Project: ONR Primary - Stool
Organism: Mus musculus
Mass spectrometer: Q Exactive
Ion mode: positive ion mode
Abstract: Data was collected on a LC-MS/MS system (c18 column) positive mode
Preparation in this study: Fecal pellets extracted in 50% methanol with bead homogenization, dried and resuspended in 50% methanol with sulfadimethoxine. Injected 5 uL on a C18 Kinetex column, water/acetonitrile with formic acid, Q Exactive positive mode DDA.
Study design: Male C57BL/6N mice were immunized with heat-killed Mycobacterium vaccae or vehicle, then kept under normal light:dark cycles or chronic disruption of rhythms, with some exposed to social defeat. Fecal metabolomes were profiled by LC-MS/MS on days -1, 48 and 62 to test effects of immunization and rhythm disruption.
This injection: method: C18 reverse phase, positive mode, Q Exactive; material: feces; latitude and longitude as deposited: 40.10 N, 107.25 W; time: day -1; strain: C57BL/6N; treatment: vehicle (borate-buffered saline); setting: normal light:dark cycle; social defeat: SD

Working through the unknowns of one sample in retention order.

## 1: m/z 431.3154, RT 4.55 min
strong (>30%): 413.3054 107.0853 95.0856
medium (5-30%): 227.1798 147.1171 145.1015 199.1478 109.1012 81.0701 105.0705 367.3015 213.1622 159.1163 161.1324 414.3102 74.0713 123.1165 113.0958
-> Composition C27H43O4+; not identified further. This scan alone may not settle the call.
Assigned peaks: 81.0701 C6H9+ | 95.0856 C7H11+ | 105.0705 C8H9+ | 107.0853 C8H11+ | 109.1012 C8H13+ | 113.0958 C7H13O+ | 123.1165 C9H15+ | 145.1015 C11H13+ | 147.1171 C11H15+ | 159.1163 C12H15+ | 161.1324 C12H17+ | 199.1478 C15H19+ | 227.1798 C17H23+ | 413.3054 C27H41O3+ loss of H2O

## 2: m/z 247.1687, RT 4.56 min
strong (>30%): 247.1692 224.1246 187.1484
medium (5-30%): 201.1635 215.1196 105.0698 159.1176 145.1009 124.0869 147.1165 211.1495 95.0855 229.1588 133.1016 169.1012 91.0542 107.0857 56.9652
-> Composition C16H23O2+; not identified further.
Assigned peaks: 91.0542 C7H7+ | 95.0855 C7H11+ | 105.0698 C8H9+ | 107.0857 C8H11+ | 133.1016 C10H13+ | 145.1009 C11H13+ | 147.1165 C11H15+ | 159.1176 C12H15+ loss of C4H8O2 | 169.1012 C13H13+ loss of C3H10O2 | 187.1484 C14H19+ loss of C2H4O2 | 201.1635 C15H21+ loss of CH2O2 | 229.1588 C16H21O+ loss of H2O | 247.1692 C16H23O2+ precursor
Possible structures for C16H22O2 [M+H]+ (probability): C=C1CCCC2(C)CC3OC(=O)C4(CC4)C3CC12 (0.22) | C=C1CC2CC3C(=C)CCCC3(C)CC2OC1=O (0.08) | none of these (0.70)

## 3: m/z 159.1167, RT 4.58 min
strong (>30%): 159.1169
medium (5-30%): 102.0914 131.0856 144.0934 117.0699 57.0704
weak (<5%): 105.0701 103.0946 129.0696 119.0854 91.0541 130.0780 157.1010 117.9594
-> Composition C12H15+; not identified further.
Assigned peaks: 57.0704 C4H9+ | 91.0541 C7H7+ loss of C5H8 | 105.0701 C8H9+ loss of C4H6 | 117.0699 C9H9+ loss of C3H6 | 119.0854 C9H11+ loss of C3H4 | 129.0696 C10H9+ loss of C2H6 | 131.0856 C10H11+ loss of C2H4 | 144.0934 C11H12+• | 159.1169 C12H15+ precursor

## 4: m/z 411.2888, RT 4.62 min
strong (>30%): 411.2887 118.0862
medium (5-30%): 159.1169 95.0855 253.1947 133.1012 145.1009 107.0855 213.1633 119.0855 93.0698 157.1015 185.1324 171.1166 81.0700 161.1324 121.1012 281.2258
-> Composition C27H39O3+; not identified further.
Assigned peaks: 81.0700 C6H9+ | 93.0698 C7H9+ | 95.0855 C7H11+ | 107.0855 C8H11+ | 119.0855 C9H11+ | 121.1012 C9H13+ | 133.1012 C10H13+ | 145.1009 C11H13+ | 157.1015 C12H13+ | 159.1169 C12H15+ | 161.1324 C12H17+ | 171.1166 C13H15+ | 185.1324 C14H17+ | 213.1633 C16H21+ | 253.1947 C19H25+ | 281.2258 C21H29+ | 411.2887 C27H39O3+ precursor

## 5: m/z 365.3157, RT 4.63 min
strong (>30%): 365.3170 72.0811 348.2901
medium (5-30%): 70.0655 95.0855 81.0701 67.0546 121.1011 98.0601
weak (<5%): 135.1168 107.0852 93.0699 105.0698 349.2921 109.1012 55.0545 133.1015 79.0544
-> A weak lead: FA 18:3;O amide of putrescine, C22H40N2O2, [M+H]+.
Assigned peaks: 67.0546 C5H7+ | 70.0655 C4H8N+ | 72.0811 C4H10N+ | 81.0701 C6H9+ | 93.0699 C7H9+ | 95.0855 C7H11+ | 98.0601 C5H8NO+ | 105.0698 C8H9+ | 107.0852 C8H11+ | 109.1012 C8H13+ | 121.1011 C9H13+ | 135.1168 C10H15+ | 348.2901 C22H38NO2+ loss of NH3 | 365.3170 C22H41N2O2+ precursor

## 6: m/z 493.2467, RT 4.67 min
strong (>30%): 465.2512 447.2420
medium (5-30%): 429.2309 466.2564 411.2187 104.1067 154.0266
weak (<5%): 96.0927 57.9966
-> Losses from the precursor: CO to 465.2512, CH2O2 to 447.2420, CH2O2 + H2O to 429.2309. Fragments with one fitting formula: 104.1067 C5H14NO+. Ranked ion formulas (unconfirmed): C24H37N4O5S+ (86% of fragment height). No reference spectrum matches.

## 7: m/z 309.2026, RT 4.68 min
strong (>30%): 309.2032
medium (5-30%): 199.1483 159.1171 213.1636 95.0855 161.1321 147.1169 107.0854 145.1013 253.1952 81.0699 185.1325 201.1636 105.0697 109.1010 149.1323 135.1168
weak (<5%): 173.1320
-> Best ion formula, uncertain: C16H30NaO4+.
Assigned peaks: 81.0699 C6H9+ | 95.0855 C7H11+ | 105.0697 C8H9+ | 107.0854 C8H11+ | 109.1010 C8H13+ | 135.1168 C10H15+ | 145.1013 C11H13+ | 147.1169 C11H15+ | 149.1323 C11H17+ | 159.1171 C12H15+ | 161.1321 C12H17+ | 173.1320 C13H17+ | 185.1325 C14H17+ | 199.1483 C15H19+ | 201.1636 C15H21+ | 213.1636 C16H21+ loss of H9NaO4 | 309.2032 C16H30NaO4+ precursor

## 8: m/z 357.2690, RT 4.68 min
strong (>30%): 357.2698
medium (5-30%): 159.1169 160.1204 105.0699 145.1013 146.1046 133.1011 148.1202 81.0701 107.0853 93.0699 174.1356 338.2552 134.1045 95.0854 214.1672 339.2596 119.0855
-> Losses from the precursor: H2O to 339.2596. Fragments with one fitting formula: 145.1013 C11H13+, 133.1011 C10H13+, 119.0855 C9H11+, 107.0853 C8H11+, 105.0699 C8H9+, 95.0854 C7H11+, 93.0699 C7H9+, 81.0701 C6H9+. Formula: undetermined. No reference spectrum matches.

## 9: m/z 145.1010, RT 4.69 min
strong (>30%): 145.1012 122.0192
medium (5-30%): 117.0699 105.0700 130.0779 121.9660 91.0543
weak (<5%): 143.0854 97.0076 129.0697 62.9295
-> Composition C11H13+; not identified further.
Assigned peaks: 91.0543 C7H7+ loss of C4H6 | 105.0700 C8H9+ loss of C3H4 | 117.0699 C9H9+ loss of C2H4 | 129.0697 C10H9+ loss of CH4 | 130.0779 C10H10+• | 145.1012 C11H13+ precursor
Possible structures for C11H14O [M+H-H2O]+ (probability): 4-methyl-1,2,3,4-tetrahydronaphthalen-1-ol, CC1CCC(O)c2ccccc21 (0.04) | 1-methyl-3,4-dihydro-2H-naphthalen-1-ol, CC1(O)CCCc2ccccc21 (0.04) | 2,2-dimethyl-1,3-dihydroinden-1-ol, CC1(C)Cc2ccccc2C1O (0.03) | none of these (0.89)

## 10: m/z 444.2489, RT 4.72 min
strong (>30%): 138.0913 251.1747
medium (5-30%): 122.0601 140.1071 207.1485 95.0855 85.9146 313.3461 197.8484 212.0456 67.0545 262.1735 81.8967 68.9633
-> Ranked ion formulas (unconfirmed): C24H34N3O5+ (72% of fragment height). The first would be C24H33N3O5 as [M+H]+. Under C24H34N3O5+: fragments: 251.1747 C14H23N2O2+, 212.0456 C11H6N3O2+, 207.1485 C12H19N2O+, 140.1071 C8H14NO+, 138.0913 C8H12NO+, 122.0601 C7H8NO+, 95.0855 C7H11+, 67.0545 C5H7+. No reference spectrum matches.

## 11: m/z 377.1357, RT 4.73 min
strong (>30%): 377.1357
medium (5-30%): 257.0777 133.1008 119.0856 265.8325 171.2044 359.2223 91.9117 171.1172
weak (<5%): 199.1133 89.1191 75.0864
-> Likely formula C21H22O5 ([M+Na]+, ion C21H22NaO5+).

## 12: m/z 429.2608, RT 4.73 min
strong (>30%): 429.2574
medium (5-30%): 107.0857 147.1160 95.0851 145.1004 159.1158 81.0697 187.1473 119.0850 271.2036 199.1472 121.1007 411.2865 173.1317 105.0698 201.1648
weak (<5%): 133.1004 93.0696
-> Fragments with one fitting formula: 121.1007 C9H13+, 119.0850 C9H11+, 107.0857 C8H11+, 105.0698 C8H9+, 95.0851 C7H11+, 93.0696 C7H9+, 81.0697 C6H9+. Formula: undetermined. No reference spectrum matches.

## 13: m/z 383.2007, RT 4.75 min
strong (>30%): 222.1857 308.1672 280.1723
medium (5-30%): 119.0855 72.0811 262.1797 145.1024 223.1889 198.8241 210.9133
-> Fragments with one fitting formula: 119.0855 C9H11+, 72.0811 C4H10N+. Formula: undetermined. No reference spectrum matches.

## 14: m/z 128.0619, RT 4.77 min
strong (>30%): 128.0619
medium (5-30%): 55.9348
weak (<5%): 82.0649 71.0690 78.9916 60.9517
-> Likely inorganic or metal-containing ion. This scan alone may not settle the call.

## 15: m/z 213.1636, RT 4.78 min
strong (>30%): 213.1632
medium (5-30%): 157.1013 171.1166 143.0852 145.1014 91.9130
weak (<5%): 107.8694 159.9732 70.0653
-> Losses from the precursor: C3H6 to 171.1166, C4H8 to 157.1013, C5H8 to 145.1014. Fragments with one fitting formula: 171.1166 C13H15+, 157.1013 C12H13+, 145.1014 C11H13+, 143.0852 C11H11+. Formula: undetermined. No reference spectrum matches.
